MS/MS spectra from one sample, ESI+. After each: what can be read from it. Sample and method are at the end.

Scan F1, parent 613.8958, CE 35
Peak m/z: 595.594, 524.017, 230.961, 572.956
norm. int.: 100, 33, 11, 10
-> Likely inorganic or metal-containing ion. The spectrum may be mixed. tR 36.8 min.

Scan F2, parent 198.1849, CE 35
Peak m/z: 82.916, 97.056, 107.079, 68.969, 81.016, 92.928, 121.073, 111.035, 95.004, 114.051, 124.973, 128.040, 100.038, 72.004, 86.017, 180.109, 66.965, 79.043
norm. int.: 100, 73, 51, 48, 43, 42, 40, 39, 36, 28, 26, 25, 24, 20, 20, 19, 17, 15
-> Best ion formula, uncertain: C12H24NO+. Much of the strong signal is not assigned to this ion. tR 36.9 min.

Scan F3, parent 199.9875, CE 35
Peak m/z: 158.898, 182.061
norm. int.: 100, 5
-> Likely inorganic or metal-containing ion. This scan alone may not settle the call. tR 36.9 min.

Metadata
MS platform: LTQ-FT (Thermo Fisher Scientific)
Sample: blank injection
Data set: LC-MS analysis of parsley
